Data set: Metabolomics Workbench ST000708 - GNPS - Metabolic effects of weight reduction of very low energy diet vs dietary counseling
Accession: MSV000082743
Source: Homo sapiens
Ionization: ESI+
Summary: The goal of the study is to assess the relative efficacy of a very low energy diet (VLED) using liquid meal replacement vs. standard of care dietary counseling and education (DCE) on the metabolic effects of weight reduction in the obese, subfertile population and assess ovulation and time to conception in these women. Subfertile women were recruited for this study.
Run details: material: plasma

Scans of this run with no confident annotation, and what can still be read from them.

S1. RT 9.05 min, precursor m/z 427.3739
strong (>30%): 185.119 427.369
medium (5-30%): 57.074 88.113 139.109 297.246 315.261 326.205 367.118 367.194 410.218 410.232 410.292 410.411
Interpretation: Fragments with one fitting formula: 88.113 C5H14N+. No confident formula. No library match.

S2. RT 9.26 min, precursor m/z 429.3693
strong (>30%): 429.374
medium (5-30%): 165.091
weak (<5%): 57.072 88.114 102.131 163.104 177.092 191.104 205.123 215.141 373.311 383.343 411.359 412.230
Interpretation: Ion formula probably C29H49O2+. A better scan would help confirm this. Estimated probability 0.90.
Peaks:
165.091 C10H13O2+
205.123 C13H17O2+
373.311 C25H41O2+ (loss of C4H8)
429.374 C29H49O2+ (precursor)

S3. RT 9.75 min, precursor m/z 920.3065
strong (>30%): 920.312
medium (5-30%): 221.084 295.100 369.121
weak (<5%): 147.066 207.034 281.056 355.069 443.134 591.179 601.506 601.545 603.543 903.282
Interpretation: Likely siloxane background ion. Estimated probability 0.95.

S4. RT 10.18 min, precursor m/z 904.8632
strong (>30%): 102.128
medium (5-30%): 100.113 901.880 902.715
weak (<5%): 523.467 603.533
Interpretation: Fragments with one fitting formula: 102.128 C6H16N+, 100.113 C6H14N+. No confident formula. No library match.

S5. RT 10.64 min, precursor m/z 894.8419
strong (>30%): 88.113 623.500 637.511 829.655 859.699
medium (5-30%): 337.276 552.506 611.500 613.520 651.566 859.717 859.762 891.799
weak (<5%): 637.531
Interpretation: Ion formula probably C56H112NO6+. A better scan would help confirm this.

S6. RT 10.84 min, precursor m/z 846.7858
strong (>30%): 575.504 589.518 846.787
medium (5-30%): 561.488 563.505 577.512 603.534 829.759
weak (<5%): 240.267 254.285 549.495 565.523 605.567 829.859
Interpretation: Ion formula probably C54H104NO5+.
Peaks:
561.488 C36H65O4+
563.505 C36H67O4+
575.504 C37H67O4+
589.518 C38H69O4+
603.534 C39H71O4+
829.759 C54H101O5+ (loss of NH3)
846.787 C54H104NO5+ (precursor)

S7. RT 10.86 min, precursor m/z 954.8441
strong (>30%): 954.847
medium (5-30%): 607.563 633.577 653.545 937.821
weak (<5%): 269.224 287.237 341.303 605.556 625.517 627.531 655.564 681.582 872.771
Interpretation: The ion is C61H112NO6+.

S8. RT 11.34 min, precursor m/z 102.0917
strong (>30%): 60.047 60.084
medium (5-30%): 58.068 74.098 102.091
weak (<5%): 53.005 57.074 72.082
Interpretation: Ion formula probably C5H12NO+. Some main peaks are unassigned, so the spectrum may be mixed.

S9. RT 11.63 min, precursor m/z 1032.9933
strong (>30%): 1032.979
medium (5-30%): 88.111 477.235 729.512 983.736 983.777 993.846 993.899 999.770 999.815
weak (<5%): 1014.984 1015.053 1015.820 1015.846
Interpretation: Neutral losses: H2O to 1014.984. Fragments with one fitting formula: 88.111 C5H14N+. No confident formula. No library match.

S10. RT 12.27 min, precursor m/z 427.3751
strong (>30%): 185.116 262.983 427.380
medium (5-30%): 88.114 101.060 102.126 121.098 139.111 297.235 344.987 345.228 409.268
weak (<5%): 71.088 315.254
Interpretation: The ion is C26H51O4+. A better scan would help confirm this.

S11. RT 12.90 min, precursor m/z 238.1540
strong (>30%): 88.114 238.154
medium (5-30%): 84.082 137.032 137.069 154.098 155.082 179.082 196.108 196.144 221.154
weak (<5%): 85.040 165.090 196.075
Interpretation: Neutral losses: C2H2O to 196.144, C3H6 to 196.108. Fragments with one fitting formula: 85.040 C3H5N2O+. No confident formula. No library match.

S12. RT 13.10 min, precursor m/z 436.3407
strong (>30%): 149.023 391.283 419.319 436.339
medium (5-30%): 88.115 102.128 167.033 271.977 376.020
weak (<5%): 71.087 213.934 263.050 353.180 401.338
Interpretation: Ion formula probably C26H46NO4+. This ion alone may not settle the call. Estimated probability 0.79.
Peaks:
149.023 C8H5O3+
167.033 C8H7O4+
391.283 C24H39O4+ (loss of C2H7N)
436.339 C26H46NO4+ (precursor)

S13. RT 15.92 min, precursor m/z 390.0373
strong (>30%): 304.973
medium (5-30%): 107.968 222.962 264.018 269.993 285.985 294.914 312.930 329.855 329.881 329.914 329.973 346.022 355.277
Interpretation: Likely inorganic or metal-containing ion. Estimated probability 0.65.

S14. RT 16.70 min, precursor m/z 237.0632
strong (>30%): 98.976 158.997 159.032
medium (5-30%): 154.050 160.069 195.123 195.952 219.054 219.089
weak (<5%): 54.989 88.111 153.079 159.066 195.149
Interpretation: Likely metal adduct ion. Estimated probability 0.56.

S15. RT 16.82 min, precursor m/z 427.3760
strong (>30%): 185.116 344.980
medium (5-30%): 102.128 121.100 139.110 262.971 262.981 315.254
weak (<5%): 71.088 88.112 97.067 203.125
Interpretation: Fragments with one fitting formula: 121.100 C9H13+, 102.128 C6H16N+. No confident formula. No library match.

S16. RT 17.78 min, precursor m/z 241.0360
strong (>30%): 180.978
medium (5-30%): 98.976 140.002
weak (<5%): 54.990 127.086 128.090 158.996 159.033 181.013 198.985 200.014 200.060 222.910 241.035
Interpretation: Likely metal adduct ion. Estimated probability 0.53.

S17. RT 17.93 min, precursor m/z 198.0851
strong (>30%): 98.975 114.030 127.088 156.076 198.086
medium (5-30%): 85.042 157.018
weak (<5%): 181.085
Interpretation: Neutral losses: C2H2O to 156.076. Fragments with one fitting formula: 156.076 C6H10N3O2+. No confident formula. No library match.

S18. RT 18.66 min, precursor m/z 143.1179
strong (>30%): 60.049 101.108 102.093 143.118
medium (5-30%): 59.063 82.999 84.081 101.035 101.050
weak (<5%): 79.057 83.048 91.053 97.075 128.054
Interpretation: Ion formula probably C7H15N2O+. This ion alone may not settle the call.

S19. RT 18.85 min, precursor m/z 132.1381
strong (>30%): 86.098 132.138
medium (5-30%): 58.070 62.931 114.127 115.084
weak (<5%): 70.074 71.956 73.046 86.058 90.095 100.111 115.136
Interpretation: Ion formula probably C7H18NO+. This spectrum alone may not be enough to confirm it.

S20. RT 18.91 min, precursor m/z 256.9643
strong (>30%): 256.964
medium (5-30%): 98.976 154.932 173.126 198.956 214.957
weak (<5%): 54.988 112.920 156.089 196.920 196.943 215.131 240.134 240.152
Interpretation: Likely inorganic or metal-containing ion. Estimated probability 0.80.
